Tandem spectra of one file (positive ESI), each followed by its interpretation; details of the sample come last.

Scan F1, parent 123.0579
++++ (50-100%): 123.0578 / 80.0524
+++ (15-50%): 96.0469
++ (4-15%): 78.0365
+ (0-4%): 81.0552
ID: Losses from the precursor: HCN to 96.0469, HNCO to 80.0524. Formula: undetermined. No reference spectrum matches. Observed at 24 s.

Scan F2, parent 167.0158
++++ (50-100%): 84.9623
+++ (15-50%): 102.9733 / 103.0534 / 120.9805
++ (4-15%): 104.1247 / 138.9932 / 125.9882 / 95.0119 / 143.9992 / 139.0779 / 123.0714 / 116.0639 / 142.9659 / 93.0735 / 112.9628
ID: Likely inorganic or metal-containing ion. Observed at 71 s.

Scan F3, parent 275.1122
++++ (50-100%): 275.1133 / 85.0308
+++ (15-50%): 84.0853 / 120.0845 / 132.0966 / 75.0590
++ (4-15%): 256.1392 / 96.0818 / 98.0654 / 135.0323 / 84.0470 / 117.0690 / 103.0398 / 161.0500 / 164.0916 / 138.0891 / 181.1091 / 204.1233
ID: Best ion formula, uncertain: C12H19O7+. Some main peaks are unassigned, so the spectrum may be mixed. Observed at 136 s.

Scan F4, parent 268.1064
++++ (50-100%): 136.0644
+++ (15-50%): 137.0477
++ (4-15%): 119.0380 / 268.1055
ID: Losses from the precursor: C5H8O4 to 136.0644. [M+H]+ of C10H13N5O4, probably Adenosine, Nc1ncnc2c1ncn2C1OC(CO)C(O)C1O. Observed at 20 s.

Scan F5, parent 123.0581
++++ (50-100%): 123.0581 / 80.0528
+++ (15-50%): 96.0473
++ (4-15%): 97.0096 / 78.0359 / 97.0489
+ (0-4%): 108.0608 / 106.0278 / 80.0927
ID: Losses from the precursor: HCN to 96.0473, HNCO to 80.0528, CH3NO to 78.0359. Formula: undetermined. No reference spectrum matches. Observed at 51 s.

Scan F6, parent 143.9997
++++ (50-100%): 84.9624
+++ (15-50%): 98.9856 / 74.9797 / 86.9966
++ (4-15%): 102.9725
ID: Likely inorganic or metal-containing ion. A better scan would help confirm this. Observed at 28 s.

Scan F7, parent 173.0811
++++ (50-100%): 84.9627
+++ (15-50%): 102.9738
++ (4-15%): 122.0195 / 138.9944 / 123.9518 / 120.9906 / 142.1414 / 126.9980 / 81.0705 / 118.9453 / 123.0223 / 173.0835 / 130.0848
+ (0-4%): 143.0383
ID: Best ion formula, uncertain: C8H13O4+. A better scan would help confirm this. Some main peaks are unassigned, so the spectrum may be mixed. Observed at 45 s.

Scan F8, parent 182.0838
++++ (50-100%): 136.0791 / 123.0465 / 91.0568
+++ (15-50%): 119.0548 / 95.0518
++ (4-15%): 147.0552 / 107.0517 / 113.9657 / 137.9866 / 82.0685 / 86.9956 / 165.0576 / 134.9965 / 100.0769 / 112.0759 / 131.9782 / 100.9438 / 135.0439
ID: Losses from the precursor: CH2O2 to 136.0791, C2H5NO2 to 107.0517. Best ion formula, uncertain: C6H16NO3S+. A better scan would help confirm this. Observed at 24 s.

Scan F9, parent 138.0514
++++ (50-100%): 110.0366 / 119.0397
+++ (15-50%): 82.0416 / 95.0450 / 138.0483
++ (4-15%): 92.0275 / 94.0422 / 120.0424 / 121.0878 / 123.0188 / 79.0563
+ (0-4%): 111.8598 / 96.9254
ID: Losses from the precursor: HNCO to 95.0450. Formula: undetermined. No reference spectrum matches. Observed at 29 s.

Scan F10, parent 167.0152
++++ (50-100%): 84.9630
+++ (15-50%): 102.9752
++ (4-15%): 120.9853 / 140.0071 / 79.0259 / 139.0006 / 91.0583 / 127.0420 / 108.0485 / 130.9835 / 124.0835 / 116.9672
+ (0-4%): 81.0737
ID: Likely inorganic or metal-containing ion. Observed at 117 s.

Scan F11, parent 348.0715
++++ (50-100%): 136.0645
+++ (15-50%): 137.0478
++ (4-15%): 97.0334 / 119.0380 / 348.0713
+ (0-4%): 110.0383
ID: [M+H]+ of C10H14N5O7P, probably adenosine 5'-monophosphate, Nc1ncnc2c1ncn2C1OC(COP(=O)(O)O)C(O)C1O. Class: Purine nucleotides. Observed at 21 s.
Candidates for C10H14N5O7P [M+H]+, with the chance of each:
- adenosine 5'-monophosphate, Nc1ncnc2c1ncn2C1OC(COP(=O)(O)O)C(O)C1O 80%
- 3'-AMP, Nc1ncnc2c1ncn2C1OC(CO)C(OP(=O)(O)O)C1O 3%
- none of these 17%

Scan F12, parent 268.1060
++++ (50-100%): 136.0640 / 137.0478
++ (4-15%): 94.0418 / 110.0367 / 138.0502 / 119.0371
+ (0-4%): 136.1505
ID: Losses from the precursor: C5H8O4 to 136.0640. [M+H]+ of C10H13N5O4, probably Adenosine, Nc1ncnc2c1ncn2C1OC(CO)C(O)C1O. Class: Purine nucleosides. Observed at 46 s.
Candidates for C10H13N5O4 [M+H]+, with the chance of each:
- Adenosine, Nc1ncnc2c1ncn2C1OC(CO)C(O)C1O 80%
- none of these 20%

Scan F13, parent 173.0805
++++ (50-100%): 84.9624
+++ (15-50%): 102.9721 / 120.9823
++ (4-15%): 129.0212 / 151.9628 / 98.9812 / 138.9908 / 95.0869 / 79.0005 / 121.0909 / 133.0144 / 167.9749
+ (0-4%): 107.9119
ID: Likely inorganic or metal-containing ion. Observed at 105 s.

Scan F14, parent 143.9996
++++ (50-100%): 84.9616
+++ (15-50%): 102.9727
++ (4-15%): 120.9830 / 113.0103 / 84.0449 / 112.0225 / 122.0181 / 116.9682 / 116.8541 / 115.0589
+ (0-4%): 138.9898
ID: Likely inorganic or metal-containing ion. Observed at 72 s.

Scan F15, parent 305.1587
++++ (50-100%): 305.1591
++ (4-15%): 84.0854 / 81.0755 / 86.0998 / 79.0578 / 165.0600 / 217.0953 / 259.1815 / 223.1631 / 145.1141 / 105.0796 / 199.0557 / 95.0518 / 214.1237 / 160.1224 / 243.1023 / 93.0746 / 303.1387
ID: Formula: undetermined. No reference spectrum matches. Observed at 137 s.

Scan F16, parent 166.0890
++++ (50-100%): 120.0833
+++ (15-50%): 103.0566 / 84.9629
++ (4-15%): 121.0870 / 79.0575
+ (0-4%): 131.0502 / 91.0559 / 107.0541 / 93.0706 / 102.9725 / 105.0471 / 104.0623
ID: Losses from the precursor: CH2O2 to 120.0833. Ranked ion formulas (unconfirmed): C6H16NO2S+ (score 0.42, explains 39%). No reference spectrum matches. Observed at 57 s.

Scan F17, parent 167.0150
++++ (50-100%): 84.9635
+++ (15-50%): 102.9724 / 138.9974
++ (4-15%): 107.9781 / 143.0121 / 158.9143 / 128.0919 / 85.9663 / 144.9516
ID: Likely inorganic or metal-containing ion. Observed at 35 s.

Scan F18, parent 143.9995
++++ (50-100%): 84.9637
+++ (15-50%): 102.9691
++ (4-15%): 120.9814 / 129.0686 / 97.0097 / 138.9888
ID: Likely inorganic or metal-containing ion. Observed at 105 s.

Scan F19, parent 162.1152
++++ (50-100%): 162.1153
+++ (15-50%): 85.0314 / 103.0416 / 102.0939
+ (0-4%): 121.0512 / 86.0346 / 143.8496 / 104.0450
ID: Losses from the precursor: C3H9N to 103.0416, C2H4O2 to 102.0939. Formula: undetermined. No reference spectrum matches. Observed at 18 s.

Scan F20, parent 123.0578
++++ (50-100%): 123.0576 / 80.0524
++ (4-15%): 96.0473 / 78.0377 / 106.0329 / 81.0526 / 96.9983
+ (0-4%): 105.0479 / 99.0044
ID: Losses from the precursor: HCN to 96.0473, HNCO to 80.0524. Formula: undetermined. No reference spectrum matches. Observed at 117 s.

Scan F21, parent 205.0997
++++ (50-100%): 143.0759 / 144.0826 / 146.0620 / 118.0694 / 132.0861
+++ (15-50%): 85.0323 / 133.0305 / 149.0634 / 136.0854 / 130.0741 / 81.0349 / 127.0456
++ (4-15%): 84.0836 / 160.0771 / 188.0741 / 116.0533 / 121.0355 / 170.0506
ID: Losses from the precursor: NH3 to 188.0741, CH3NO to 160.0771. Formula: undetermined. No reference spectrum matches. Observed at 133 s.

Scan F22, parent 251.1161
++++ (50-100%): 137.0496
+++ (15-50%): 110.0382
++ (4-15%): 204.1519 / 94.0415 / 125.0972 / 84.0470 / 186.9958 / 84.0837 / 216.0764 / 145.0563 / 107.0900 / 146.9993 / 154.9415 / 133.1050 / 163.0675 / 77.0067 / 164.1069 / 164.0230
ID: Composition C11H15N4O3+; not identified further. A better scan would help confirm this. Some main peaks are unassigned, so the spectrum may be mixed. Observed at 137 s.

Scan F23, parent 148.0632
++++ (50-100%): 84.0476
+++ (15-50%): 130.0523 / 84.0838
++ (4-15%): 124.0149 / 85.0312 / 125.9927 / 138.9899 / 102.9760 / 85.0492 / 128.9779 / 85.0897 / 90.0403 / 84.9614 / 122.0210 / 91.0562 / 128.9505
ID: Losses from the precursor: H2O to 130.0523, CH2O2 + H2O to 84.0476. Formula: undetermined. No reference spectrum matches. Observed at 22 s.

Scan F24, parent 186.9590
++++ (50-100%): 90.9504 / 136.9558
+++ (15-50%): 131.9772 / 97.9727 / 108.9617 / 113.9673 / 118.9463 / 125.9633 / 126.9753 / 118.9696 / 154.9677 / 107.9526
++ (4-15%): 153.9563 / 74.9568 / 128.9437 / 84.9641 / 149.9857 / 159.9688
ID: Likely inorganic or metal-containing ion. A better scan would help confirm this. Observed at 12 s.

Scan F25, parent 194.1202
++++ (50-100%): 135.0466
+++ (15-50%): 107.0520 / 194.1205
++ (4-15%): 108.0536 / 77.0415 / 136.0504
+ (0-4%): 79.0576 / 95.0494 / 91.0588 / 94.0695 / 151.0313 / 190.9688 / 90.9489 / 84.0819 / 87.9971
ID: Losses from the precursor: C3H9N to 135.0466. Ranked ion formulas (unconfirmed): C8H20NO2S+ (score 0.26, explains 55%). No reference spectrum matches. Observed at 131 s.

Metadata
Instrument: maXis
Sample: run type: pooled QC
Dataset: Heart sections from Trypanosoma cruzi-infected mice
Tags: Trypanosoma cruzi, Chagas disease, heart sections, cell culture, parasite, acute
